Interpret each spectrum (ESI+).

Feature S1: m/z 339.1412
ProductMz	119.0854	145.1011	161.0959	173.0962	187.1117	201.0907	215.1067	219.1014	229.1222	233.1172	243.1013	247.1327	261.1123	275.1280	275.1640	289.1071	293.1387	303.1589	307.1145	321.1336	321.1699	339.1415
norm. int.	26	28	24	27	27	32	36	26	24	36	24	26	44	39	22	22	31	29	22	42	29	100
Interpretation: Likely calcium adduct ion: CaC17H28O2Cl+. Observed at 4.1 min.

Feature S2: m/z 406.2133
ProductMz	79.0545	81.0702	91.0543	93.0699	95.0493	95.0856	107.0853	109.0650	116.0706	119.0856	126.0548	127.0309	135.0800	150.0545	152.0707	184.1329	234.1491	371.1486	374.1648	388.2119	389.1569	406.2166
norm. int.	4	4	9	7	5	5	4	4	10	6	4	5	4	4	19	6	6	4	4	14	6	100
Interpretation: Small ions: 152.0707 C8H10NO2+, 119.0856 C9H11+, 116.0706 C5H10NO2+, 109.0650 C7H9O+, 107.0853 C8H11+, 95.0856 C7H11+, 95.0493 C6H7O+, 93.0699 C7H9+, 91.0543 C7H7+, 81.0702 C6H9+, 79.0545 C6H7+. Often a marker: 91.0543 (benzyl or tropylium); isomers are possible. Observed at 4.3 min.

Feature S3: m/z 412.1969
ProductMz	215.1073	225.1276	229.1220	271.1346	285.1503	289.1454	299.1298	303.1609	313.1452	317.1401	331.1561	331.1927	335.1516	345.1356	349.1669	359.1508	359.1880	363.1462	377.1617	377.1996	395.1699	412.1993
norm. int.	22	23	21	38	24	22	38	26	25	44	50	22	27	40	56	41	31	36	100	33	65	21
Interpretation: Ion formula probably C20H30NO8+. This ion alone may not settle the call. Observed at 4.4 min.

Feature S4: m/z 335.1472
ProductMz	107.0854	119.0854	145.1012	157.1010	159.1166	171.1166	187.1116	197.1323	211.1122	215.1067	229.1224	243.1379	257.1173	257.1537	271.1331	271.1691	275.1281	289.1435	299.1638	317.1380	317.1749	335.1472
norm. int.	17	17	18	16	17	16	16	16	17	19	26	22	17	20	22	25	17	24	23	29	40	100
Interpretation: Likely formula C18H22O6 ([M+H]+, ion C18H23O6+). Observed at 4.5 min.
Peaks:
- 335.1472: C18H23O6+ (precursor)
- 317.1380: C18H21O5+ (H2O lost)
- 289.1435: C17H21O4+ (CH2O2 lost)
- 275.1281: C16H19O4+ (C2H4O2 lost)
- 271.1331: C17H19O3+ (CH2O2 + H2O lost)
- 257.1537: C17H21O2+ (CH2O4 lost)
- 257.1173: C16H17O3+ (C2H6O3 lost)
- 243.1379: C16H19O2+ (C2H4O4 lost)
- 229.1224: C15H17O2+
- 215.1067: C14H15O2+
- 211.1122: C15H15O+
- 197.1323: C15H17+
- 187.1116: C13H15O+
- 171.1166: C13H15+
- 159.1166: C12H15+
- 157.1010: C12H13+
- 145.1012: C11H13+
- 119.0854: C9H11+
- 107.0854: C8H11+

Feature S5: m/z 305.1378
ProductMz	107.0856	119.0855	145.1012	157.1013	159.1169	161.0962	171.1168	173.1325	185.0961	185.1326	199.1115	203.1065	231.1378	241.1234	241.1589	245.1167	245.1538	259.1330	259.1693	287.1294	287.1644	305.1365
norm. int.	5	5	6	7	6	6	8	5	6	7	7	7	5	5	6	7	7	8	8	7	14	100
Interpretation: Ion formula probably C15H22NaO5+. Observed at 4.6 min.
Peaks:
- 305.1365: C15H22NaO5+ (precursor)
- 245.1167: C15H17O3+ (H5NaO2 lost)
- 231.1378: C15H19O2+ (H3NaO3 lost)
- 203.1065: C13H15O2+
- 199.1115: C14H15O+
- 185.1326: C14H17+
- 185.0961: C13H13O+
- 173.1325: C13H17+
- 171.1168: C13H15+
- 161.0962: C11H13O+
- 159.1169: C12H15+
- 157.1013: C12H13+
- 145.1012: C11H13+
- 119.0855: C9H11+
- 107.0856: C8H11+

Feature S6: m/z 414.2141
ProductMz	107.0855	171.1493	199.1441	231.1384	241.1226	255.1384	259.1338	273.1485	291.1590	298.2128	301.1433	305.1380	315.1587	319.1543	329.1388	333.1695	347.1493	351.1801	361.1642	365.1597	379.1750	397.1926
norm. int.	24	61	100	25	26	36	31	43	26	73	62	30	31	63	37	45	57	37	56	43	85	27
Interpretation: Likely formula C20H28O8 ([M+NH4]+, ion C20H32NO8+). Observed at 4.6 min.
Peaks:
- 379.1750: C20H27O7+ (H2O + NH3 lost)
- 365.1597: C19H25O7+ (CH7NO lost)
- 361.1642: C20H25O6+ (2 H2O + NH3 lost)
- 351.1801: C19H27O6+ (CH5NO2 lost)
- 347.1493: C19H23O6+ (CH9NO2 lost)
- 333.1695: C19H25O5+ (CH7NO3 lost)
- 329.1388: C19H21O5+ (CH11NO3 lost)
- 319.1543: C18H23O5+ (C2H9NO3 lost)
- 315.1587: C19H23O4+ (CH9NO4 lost)
- 305.1380: C17H21O5+
- 301.1433: C18H21O4+
- 291.1590: C17H23O4+
- 273.1485: C17H21O3+
- 255.1384: C17H19O2+
- 231.1384: C15H19O2+
- 107.0855: C8H11+

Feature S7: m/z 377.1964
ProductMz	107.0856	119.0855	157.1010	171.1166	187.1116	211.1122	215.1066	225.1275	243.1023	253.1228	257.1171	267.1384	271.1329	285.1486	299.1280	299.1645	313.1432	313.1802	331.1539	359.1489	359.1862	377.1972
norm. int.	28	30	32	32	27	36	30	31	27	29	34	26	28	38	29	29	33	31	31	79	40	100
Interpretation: Likely formula C21H28O6 ([M+H]+, ion C21H29O6+). Observed at 4.6 min.
Peaks:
- 377.1972: C21H29O6+ (precursor)
- 359.1862: C21H27O5+ (H2O lost)
- 331.1539: C19H23O5+ (C2H6O lost)
- 313.1802: C20H25O3+ (CH2O2 + H2O lost)
- 313.1432: C19H21O4+ (C2H8O2 lost)
- 299.1645: C19H23O3+ (C2H6O3 lost)
- 299.1280: C18H19O4+ (C3H10O2 lost)
- 285.1486: C18H21O3+ (C3H8O3 lost)
- 271.1329: C17H19O3+
- 267.1384: C18H19O2+
- 257.1171: C16H17O3+
- 243.1023: C15H15O3+
- 225.1275: C16H17O+
- 215.1066: C14H15O2+
- 211.1122: C15H15O+
- 187.1116: C13H15O+
- 171.1166: C13H15+
- 157.1010: C12H13+
- 119.0855: C9H11+
- 107.0856: C8H11+
Candidates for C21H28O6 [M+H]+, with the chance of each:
- picrasin B, COC1=C(C)C2CC(=O)OC3CC4C(C)CC(O)C(=O)C4(C)C(C1=O)C32C (0.14)
- COC(=O)C1(C)CCCC2(C(=O)O)c3c(cc(C(C)C)c(O)c3O)CCC12 (0.04)
- none of these (0.82)

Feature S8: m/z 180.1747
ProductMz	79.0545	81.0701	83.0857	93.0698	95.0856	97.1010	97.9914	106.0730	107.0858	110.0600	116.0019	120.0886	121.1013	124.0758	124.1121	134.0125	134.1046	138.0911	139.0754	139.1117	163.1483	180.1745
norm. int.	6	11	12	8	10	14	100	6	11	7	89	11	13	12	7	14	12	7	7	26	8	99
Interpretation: Composition C12H22N+; not identified further. A better scan would help confirm this. Observed at 4.8 min.

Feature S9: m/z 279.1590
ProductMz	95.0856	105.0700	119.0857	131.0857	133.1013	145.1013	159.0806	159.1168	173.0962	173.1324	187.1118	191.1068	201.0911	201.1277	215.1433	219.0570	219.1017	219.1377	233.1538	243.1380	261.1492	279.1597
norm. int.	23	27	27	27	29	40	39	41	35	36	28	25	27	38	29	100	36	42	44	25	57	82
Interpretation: Likely formula C16H22O4 ([M+H]+, ion C16H23O4+). Observed at 4.8 min.
Peaks:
- 279.1597: C16H23O4+ (precursor)
- 261.1492: C16H21O3+ (H2O lost)
- 243.1380: C16H19O2+ (2 H2O lost)
- 233.1538: C15H21O2+ (CH2O2 lost)
- 219.1377: C14H19O2+ (C2H4O2 lost)
- 219.1017: C13H15O3+ (C3H8O lost)
- 215.1433: C15H19O+ (CH2O2 + H2O lost)
- 201.1277: C14H17O+ (C2H6O3 lost)
- 201.0911: C13H13O2+ (C3H10O2 lost)
- 191.1068: C12H15O2+ (C4H8O2 lost)
- 187.1118: C13H15O+ (C3H8O3 lost)
- 173.1324: C13H17+
- 173.0962: C12H13O+
- 159.1168: C12H15+
- 159.0806: C11H11O+
- 145.1013: C11H13+
- 133.1013: C10H13+
- 131.0857: C10H11+
- 119.0857: C9H11+
- 105.0700: C8H9+
- 95.0856: C7H11+

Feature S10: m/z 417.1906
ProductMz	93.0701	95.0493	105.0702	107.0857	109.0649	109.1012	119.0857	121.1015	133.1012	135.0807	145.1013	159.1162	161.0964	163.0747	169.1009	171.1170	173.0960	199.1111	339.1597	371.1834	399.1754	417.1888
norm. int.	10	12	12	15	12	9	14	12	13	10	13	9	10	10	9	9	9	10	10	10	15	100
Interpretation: Ion formula probably C23H29O7+. Observed at 4.9 min.
Peaks:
- 417.1888: C23H29O7+ (precursor)
- 371.1834: C22H27O5+ (CH2O2 lost)
- 339.1597: C21H23O4+ (C2H6O3 lost)
- 199.1111: C14H15O+
- 173.0960: C12H13O+
- 171.1170: C13H15+
- 169.1009: C13H13+
- 163.0747: C10H11O2+
- 161.0964: C11H13O+
- 159.1162: C12H15+
- 145.1013: C11H13+
- 135.0807: C9H11O+
- 133.1012: C10H13+
- 121.1015: C9H13+
- 119.0857: C9H11+
- 109.1012: C8H13+
- 109.0649: C7H9O+
- 107.0857: C8H11+
- 105.0702: C8H9+
- 95.0493: C6H7O+
- 93.0701: C7H9+

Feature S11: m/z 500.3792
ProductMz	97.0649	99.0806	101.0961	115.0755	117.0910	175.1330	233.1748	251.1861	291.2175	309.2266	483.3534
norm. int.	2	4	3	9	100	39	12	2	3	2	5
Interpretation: Likely PPG (8), CC(O)COC(C)COC(C)COC(C)COC(C)COC(C)COC(C)COC(C)CO (C24H50O9, [M+NH4]+). Observed at 5.0 min.
Peaks:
- 483.3534: C24H51O9+ (NH3 lost)
- 233.1748: C12H25O4+
- 175.1330: C9H19O3+
- 117.0910: C6H13O2+
- 115.0755: C6H11O2+
- 99.0806: C6H11O+
Candidates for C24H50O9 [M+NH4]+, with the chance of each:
- PPG (8), CC(O)COC(C)COC(C)COC(C)COC(C)COC(C)COC(C)COC(C)CO (0.76)
- OCCCOCCCOCCCOCCCOCCCOCCCOCCCOCCCO (0.05)
- CC(O)COC(C)COC(C)COC(C)COCC(C)OCC(C)OCC(C)OCC(C)O (0.04)
- none of these (0.15)

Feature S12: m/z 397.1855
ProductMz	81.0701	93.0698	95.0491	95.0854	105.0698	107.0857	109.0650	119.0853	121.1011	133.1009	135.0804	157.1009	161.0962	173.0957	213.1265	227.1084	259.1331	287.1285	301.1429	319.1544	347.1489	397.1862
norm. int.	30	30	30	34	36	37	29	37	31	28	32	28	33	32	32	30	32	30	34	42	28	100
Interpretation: Ion formula probably C20H29O8+. Observed at 5.0 min.
Peaks:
- 397.1862: C20H29O8+ (precursor)
- 347.1489: C19H23O6+ (CH6O2 lost)
- 319.1544: C18H23O5+ (C2H6O3 lost)
- 301.1429: C18H21O4+ (C2H8O4 lost)
- 287.1285: C17H19O4+
- 259.1331: C16H19O3+
- 213.1265: C15H17O+
- 173.0957: C12H13O+
- 161.0962: C11H13O+
- 157.1009: C12H13+
- 135.0804: C9H11O+
- 133.1009: C10H13+
- 121.1011: C9H13+
- 119.0853: C9H11+
- 109.0650: C7H9O+
- 107.0857: C8H11+
- 105.0698: C8H9+
- 95.0854: C7H11+
- 95.0491: C6H7O+
- 93.0698: C7H9+
- 81.0701: C6H9+

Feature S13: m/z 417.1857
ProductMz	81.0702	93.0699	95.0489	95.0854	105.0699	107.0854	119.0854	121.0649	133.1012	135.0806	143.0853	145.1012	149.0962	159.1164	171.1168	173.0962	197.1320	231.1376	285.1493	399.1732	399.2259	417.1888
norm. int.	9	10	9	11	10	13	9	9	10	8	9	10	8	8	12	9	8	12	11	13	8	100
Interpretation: Ion formula probably C21H30NaO7+. A better scan would help confirm this. Observed at 5.1 min.
Peaks:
- 417.1888: C21H30NaO7+ (precursor)
- 285.1493: C18H21O3+
- 231.1376: C15H19O2+
- 197.1320: C15H17+
- 173.0962: C12H13O+
- 171.1168: C13H15+
- 159.1164: C12H15+
- 149.0962: C10H13O+
- 145.1012: C11H13+
- 143.0853: C11H11+
- 135.0806: C9H11O+
- 133.1012: C10H13+
- 121.0649: C8H9O+
- 119.0854: C9H11+
- 107.0854: C8H11+
- 105.0699: C8H9+
- 95.0854: C7H11+
- 95.0489: C6H7O+
- 93.0699: C7H9+
- 81.0702: C6H9+

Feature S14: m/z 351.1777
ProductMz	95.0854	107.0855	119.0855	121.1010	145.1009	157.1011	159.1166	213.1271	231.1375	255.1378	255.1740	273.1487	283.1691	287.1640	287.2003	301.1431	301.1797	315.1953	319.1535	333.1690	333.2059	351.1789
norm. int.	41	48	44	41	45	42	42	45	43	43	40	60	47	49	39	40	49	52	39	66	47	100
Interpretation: Likely formula C19H26O6 ([M+H]+, ion C19H27O6+). Observed at 5.2 min.
Peaks:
- 351.1789: C19H27O6+ (precursor)
- 333.1690: C19H25O5+ (H2O lost)
- 319.1535: C18H23O5+ (CH4O lost)
- 301.1431: C18H21O4+ (CH6O2 lost)
- 287.1640: C18H23O3+ (CH2O2 + H2O lost)
- 273.1487: C17H21O3+ (C2H6O3 lost)
- 255.1740: C18H23O+ (CH4O5 lost)
- 255.1378: C17H19O2+ (C2H8O4 lost)
- 231.1375: C15H19O2+
- 213.1271: C15H17O+
- 159.1166: C12H15+
- 157.1011: C12H13+
- 145.1009: C11H13+
- 121.1010: C9H13+
- 119.0855: C9H11+
- 107.0855: C8H11+
- 95.0854: C7H11+

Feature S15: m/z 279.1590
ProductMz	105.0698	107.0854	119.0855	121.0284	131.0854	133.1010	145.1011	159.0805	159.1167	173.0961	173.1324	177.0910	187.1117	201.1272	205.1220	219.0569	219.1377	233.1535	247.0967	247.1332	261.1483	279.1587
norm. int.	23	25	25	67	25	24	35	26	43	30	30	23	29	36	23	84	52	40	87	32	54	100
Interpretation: Likely formula C16H22O4 ([M+H]+, ion C16H23O4+). Observed at 5.2 min.
Peaks:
- 279.1587: C16H23O4+ (precursor)
- 261.1483: C16H21O3+ (H2O lost)
- 247.1332: C15H19O3+ (CH4O lost)
- 233.1535: C15H21O2+ (CH2O2 lost)
- 219.1377: C14H19O2+ (C2H4O2 lost)
- 205.1220: C13H17O2+ (C3H6O2 lost)
- 201.1272: C14H17O+ (C2H6O3 lost)
- 187.1117: C13H15O+ (C3H8O3 lost)
- 177.0910: C11H13O2+
- 173.1324: C13H17+
- 173.0961: C12H13O+
- 159.1167: C12H15+
- 159.0805: C11H11O+
- 145.1011: C11H13+
- 133.1010: C10H13+
- 131.0854: C10H11+
- 121.0284: C7H5O2+
- 119.0855: C9H11+
- 107.0854: C8H11+
- 105.0698: C8H9+

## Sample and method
Source given for the study: environmental samples
Mass spectrometer: Q Exactive
Study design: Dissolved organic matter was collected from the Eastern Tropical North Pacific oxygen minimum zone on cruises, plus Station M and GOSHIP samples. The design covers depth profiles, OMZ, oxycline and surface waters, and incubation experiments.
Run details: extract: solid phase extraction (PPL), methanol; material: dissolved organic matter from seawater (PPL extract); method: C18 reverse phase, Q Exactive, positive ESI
Data set: Lab ETNP 2017 and 2018
Repository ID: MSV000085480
